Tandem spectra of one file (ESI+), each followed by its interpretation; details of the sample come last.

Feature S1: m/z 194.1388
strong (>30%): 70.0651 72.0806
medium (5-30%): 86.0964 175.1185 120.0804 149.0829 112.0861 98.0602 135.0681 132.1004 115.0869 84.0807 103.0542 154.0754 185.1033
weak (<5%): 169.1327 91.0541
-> By mass alone: 115.0869 C5H11N2O+, 112.0861 C5H10N3+, 86.0964 C5H12N+, 72.0806 C4H10N+. Possible markers: 86.0964 (leucine or isoleucine immonium). Candidate ion formulas, none certain: C8H20NO4+, score 0.39; C9H16N5+, score 0.19. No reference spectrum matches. Elutes at 1.1 min.

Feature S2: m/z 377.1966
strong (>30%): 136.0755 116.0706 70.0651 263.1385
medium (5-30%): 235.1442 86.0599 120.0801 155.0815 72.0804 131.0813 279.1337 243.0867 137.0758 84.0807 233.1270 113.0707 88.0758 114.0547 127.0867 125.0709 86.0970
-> By mass alone: 155.0815 C7H11N2O2+, 136.0755 C8H10NO+, 131.0813 C5H11N2O2+, 127.0867 C6H11N2O+, 125.0709 C6H9N2O+, 120.0801 C8H10N+, 116.0706 C5H10NO2+, 114.0547 C5H8NO2+, 113.0707 C5H9N2O+, 88.0758 C4H10NO+, 86.0970 C5H12N+, 86.0599 C4H8NO+, 84.0807 C5H10N+, 72.0804 C4H10N+, 70.0651 C4H8N+. Possible markers: 136.0755 (tyrosine immonium), 120.0801 (phenylalanine immonium), 70.0651 (proline immonium). Formula: undetermined. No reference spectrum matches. Elutes at 1.3 min.

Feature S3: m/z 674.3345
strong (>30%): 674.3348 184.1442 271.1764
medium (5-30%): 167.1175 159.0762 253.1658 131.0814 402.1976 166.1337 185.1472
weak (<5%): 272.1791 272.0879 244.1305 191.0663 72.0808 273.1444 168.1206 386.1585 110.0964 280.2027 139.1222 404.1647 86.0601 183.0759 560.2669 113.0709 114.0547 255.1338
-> Best ion formula, uncertain: C28H48N7O12+. Confidence 0.64. Elutes at 1.4 min.
Annotated peaks: 72.0808 = C4H10N+; 131.0814 = C5H11N2O2+; 159.0762 = C6H11N2O3+; 166.1337 = C9H16N3+; 167.1175 = C9H15N2O+; 184.1442 = C9H18N3O+; 191.0663 = C6H11N2O5+; 244.1305 = C11H14N7+; 253.1658 = C12H21N4O2+; 271.1764 = C12H23N4O3+; 674.3348 = C28H48N7O12+ (precursor)

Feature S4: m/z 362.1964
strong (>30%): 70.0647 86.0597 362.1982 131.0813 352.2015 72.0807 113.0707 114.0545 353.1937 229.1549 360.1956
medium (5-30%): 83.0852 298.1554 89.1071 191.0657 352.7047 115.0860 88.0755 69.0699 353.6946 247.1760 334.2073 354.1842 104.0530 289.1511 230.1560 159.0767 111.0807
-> By mass alone: 131.0813 C5H11N2O2+, 115.0860 C5H11N2O+, 114.0545 C5H8NO2+, 113.0707 C5H9N2O+, 111.0807 C7H11O+, 89.1071 C4H13N2+, 88.0755 C4H10NO+, 86.0597 C4H8NO+, 83.0852 C6H11+, 72.0807 C4H10N+, 70.0647 C4H8N+, 69.0699 C5H9+. Possible markers: 70.0647 (proline immonium). Formula: undetermined. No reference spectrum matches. Elutes at 1.5 min.

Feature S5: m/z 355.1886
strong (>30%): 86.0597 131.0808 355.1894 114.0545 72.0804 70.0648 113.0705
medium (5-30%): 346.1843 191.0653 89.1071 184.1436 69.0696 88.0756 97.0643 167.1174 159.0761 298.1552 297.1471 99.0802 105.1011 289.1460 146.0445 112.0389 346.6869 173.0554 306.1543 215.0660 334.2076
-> By mass alone: 131.0808 C5H11N2O2+, 114.0545 C5H8NO2+, 113.0705 C5H9N2O+, 112.0389 C5H6NO2+, 89.1071 C4H13N2+, 88.0756 C4H10NO+, 86.0597 C4H8NO+, 72.0804 C4H10N+, 70.0648 C4H8N+, 69.0696 C5H9+. Possible markers: 70.0648 (proline immonium). Formula: undetermined. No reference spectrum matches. Elutes at 1.5 min.

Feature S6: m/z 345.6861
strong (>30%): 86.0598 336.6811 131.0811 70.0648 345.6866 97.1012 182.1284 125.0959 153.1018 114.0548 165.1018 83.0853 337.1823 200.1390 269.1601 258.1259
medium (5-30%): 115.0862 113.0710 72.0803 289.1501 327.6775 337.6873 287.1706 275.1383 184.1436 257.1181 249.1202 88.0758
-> By mass alone: 131.0811 C5H11N2O2+, 125.0959 C8H13O+, 115.0862 C5H11N2O+, 114.0548 C5H8NO2+, 113.0710 C5H9N2O+, 97.1012 C7H13+, 88.0758 C4H10NO+, 86.0598 C4H8NO+, 83.0853 C6H11+, 72.0803 C4H10N+, 70.0648 C4H8N+. Possible markers: 70.0648 (proline immonium). Formula: undetermined. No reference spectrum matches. Elutes at 1.8 min.

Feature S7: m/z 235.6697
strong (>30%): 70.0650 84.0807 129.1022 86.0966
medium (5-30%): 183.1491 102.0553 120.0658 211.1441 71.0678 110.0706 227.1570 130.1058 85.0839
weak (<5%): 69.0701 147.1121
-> Formula: undetermined. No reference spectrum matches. Elutes at 1.9 min.

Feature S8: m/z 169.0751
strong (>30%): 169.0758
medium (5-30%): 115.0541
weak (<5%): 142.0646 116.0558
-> Likely formula C11H8N2 ([M+H]+, ion C11H9N2+). Confidence 0.84. Elutes at 1.9 min.
Chance of each structure for C11H8N2 [M+H]+: Norharman, c1ccc2c(c1)[nH]c1cnccc12, p=18%; 5-Carboline, c1ccc2c(c1)[nH]c1ccncc12, p=3%; not listed, p=79%
Annotated peaks: 115.0541 = C9H7+ loss of C2H2N2; 142.0646 = C10H8N+ loss of HCN; 169.0758 = C11H9N2+ (precursor)

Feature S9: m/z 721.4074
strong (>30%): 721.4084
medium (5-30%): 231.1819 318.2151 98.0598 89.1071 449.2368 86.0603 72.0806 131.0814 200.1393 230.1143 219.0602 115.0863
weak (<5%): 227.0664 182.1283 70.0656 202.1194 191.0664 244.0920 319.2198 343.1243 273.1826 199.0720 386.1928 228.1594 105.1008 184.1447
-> By mass alone: 131.0814 C5H11N2O2+, 115.0863 C5H11N2O+, 89.1071 C4H13N2+, 86.0603 C4H8NO+, 72.0806 C4H10N+, 70.0656 C4H8N+. Possible markers: 70.0656 (proline immonium). Formula: undetermined. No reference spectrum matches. Elutes at 2.2 min.

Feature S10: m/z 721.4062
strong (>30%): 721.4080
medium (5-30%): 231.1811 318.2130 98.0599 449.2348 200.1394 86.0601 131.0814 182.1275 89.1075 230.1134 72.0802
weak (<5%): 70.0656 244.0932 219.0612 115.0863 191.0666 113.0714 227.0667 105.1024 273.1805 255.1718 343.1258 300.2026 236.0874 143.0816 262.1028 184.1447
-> By mass alone: 143.0816 C6H11N2O2+, 131.0814 C5H11N2O2+, 115.0863 C5H11N2O+, 113.0714 C5H9N2O+, 105.1024 C4H13N2O+, 98.0599 C5H8NO+, 89.1075 C4H13N2+, 86.0601 C4H8NO+, 72.0802 C4H10N+, 70.0656 C4H8N+. Possible markers: 70.0656 (proline immonium). Formula: undetermined. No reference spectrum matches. Elutes at 2.6 min.

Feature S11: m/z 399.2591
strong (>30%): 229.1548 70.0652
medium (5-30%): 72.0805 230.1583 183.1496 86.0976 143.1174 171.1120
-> [M+H]+ of C19H34N4O5; a weak lead is CCC(C)C(NC(=O)C1CCCN1C(=O)C(NC(=O)C(C)N)C(C)C)C(=O)O or something close to it. Confidence 0.52. Elutes at 2.7 min.
Chance of each structure for C19H34N4O5 [M+H]+: CCC(C)C(NC(=O)C1CCCN1C(=O)C(NC(=O)C(C)N)C(C)C)C(=O)O, p=21%; CC(C)CC(NC(=O)C1CCCN1C(=O)C(NC(=O)C(C)N)C(C)C)C(=O)O (in silico), p=3%; not listed, p=76%
Annotated peaks: 70.0652 = C4H8N+; 72.0805 = C4H10N+; 143.1174 = C7H15N2O+; 171.1120 = C8H15N2O2+; 183.1496 = C10H19N2O+; 229.1548 = C11H21N2O3+

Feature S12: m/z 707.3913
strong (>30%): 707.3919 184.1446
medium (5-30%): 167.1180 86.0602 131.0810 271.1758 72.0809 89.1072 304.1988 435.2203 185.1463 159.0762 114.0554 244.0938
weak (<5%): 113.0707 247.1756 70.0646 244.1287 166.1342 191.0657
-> By mass alone: 167.1180 C9H15N2O+, 159.0762 C6H11N2O3+, 131.0810 C5H11N2O2+, 114.0554 C5H8NO2+, 113.0707 C5H9N2O+, 89.1072 C4H13N2+, 86.0602 C4H8NO+, 72.0809 C4H10N+, 70.0646 C4H8N+. Formula: undetermined. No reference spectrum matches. Elutes at 2.9 min.

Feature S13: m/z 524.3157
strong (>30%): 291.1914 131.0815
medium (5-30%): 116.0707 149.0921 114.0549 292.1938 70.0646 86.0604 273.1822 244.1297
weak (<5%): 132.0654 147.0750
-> By mass alone: 149.0921 C5H13N2O3+, 131.0815 C5H11N2O2+, 116.0707 C5H10NO2+, 114.0549 C5H8NO2+, 86.0604 C4H8NO+, 70.0646 C4H8N+. Formula: undetermined. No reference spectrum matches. Elutes at 3.7 min.

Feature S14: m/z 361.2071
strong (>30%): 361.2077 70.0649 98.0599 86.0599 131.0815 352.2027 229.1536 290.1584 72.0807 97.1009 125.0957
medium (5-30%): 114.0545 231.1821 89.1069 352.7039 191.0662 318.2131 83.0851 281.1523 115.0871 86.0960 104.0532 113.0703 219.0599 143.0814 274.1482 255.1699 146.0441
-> Best ion formula, uncertain: C15H29N4O6+. The call may need more than this one scan. Confidence 0.56. Elutes at 3.8 min.
Annotated peaks: 70.0649 = C4H8N+; 72.0807 = C4H10N+; 83.0851 = C6H11+; 86.0599 = C4H8NO+; 86.0960 = C5H12N+; 89.1069 = C4H13N2+; 97.1009 = C7H13+; 98.0599 = C5H8NO+; 113.0703 = C5H9N2O+; 114.0545 = C5H8NO2+; 115.0871 = C5H11N2O+; 125.0957 = C8H13O+; 131.0815 = C5H11N2O2+; 143.0814 = C6H11N2O2+; 146.0441 = C5H8NO4+; 191.0662 = C6H11N2O5+; 219.0599 = C7H11N2O6+; 229.1536 = C11H21N2O3+; 231.1821 = C10H23N4O2+; 255.1699 = C13H23N2O3+; 361.2077 = C15H29N4O6+ (precursor)

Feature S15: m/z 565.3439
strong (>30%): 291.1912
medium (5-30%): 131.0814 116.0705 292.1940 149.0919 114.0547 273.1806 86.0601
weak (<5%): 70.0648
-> By mass alone: 149.0919 C5H13N2O3+, 131.0814 C5H11N2O2+, 116.0705 C5H10NO2+, 114.0547 C5H8NO2+, 86.0601 C4H8NO+. Candidate ion formulas, none certain: C28H50N2NaO8+, score 0.30. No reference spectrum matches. Elutes at 4.3 min.

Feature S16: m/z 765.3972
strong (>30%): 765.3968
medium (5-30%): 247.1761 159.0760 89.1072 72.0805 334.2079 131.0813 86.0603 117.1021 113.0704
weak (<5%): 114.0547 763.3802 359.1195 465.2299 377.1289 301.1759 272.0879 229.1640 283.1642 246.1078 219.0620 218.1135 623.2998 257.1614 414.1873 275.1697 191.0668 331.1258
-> Likely formula C31H56N8O14 ([M+H]+, ion C31H57N8O14+). Confidence 0.76. Elutes at 4.7 min.
Annotated peaks: 72.0805 = C4H10N+; 86.0603 = C4H8NO+; 89.1072 = C4H13N2+; 113.0704 = C5H9N2O+; 114.0547 = C5H8NO2+; 117.1021 = C5H13N2O+; 131.0813 = C5H11N2O2+; 159.0760 = C6H11N2O3+; 246.1078 = C9H16N3O5+; 247.1761 = C10H23N4O3+; 257.1614 = C11H21N4O3+; 283.1642 = C14H23N2O4+; 334.2079 = C13H28N5O5+; 765.3968 = C31H57N8O14+ (precursor)

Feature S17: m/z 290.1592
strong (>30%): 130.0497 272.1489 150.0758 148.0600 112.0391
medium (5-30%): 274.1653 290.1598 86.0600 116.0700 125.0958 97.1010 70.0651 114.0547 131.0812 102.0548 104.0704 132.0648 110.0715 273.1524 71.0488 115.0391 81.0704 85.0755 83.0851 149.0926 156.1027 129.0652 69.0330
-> Likely formula C13H23NO6 ([M+H]+, ion C13H24NO6+). Confidence 0.90. Elutes at 5.2 min.
Chance of each structure for C13H23NO6 [M+H]+: 2-(3-hydroxyoctanoylamino)pentanedioic acid, CCCCCC(O)CC(=O)NC(CCC(=O)O)C(=O)O (in silico), p=15%; O=C(O)CCC(NC(=O)CCCCCCCO)C(=O)O (in silico), p=3%; not listed, p=82%
Annotated peaks: 69.0330 = C4H5O+; 70.0651 = C4H8N+; 71.0488 = C4H7O+; 81.0704 = C6H9+; 83.0851 = C6H11+; 86.0600 = C4H8NO+; 97.1010 = C7H13+; 102.0548 = C4H8NO2+; 104.0704 = C4H10NO2+; 112.0391 = C5H6NO2+; 114.0547 = C5H8NO2+; 115.0391 = C5H7O3+; 116.0700 = C5H10NO2+; 125.0958 = C8H13O+; 130.0497 = C5H8NO3+; 132.0648 = C5H10NO3+; 148.0600 = C5H10NO4+; 150.0758 = C5H12NO4+; 272.1489 = C13H22NO5+ loss of H2O; 290.1598 = C13H24NO6+ (precursor)

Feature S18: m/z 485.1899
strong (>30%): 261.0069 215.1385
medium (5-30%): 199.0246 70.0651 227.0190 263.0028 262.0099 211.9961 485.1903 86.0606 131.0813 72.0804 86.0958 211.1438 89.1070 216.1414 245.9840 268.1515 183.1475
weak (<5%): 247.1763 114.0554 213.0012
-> By mass alone: 131.0813 C5H11N2O2+, 89.1070 C4H13N2+, 86.0958 C5H12N+, 86.0606 C4H8NO+, 72.0804 C4H10N+, 70.0651 C4H8N+. Possible markers: 70.0651 (proline immonium). Formula: undetermined. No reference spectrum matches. Elutes at 5.2 min.

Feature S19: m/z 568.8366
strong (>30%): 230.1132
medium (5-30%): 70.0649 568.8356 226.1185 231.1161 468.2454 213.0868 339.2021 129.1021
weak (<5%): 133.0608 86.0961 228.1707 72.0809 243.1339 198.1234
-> By mass alone: 129.1021 C6H13N2O+, 70.0649 C4H8N+. Possible markers: 70.0649 (proline immonium). Formula: undetermined. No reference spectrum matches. Elutes at 5.3 min.

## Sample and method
Sample origin: Burkholderia cenocepacia
MS platform: impact II
Sample: extract: C18 SPE; medium: M9 minimal medium; method: positive mode, impact II; strain: K56-2; genotype: hmgA mutant (pyomelanin-producing)
Study: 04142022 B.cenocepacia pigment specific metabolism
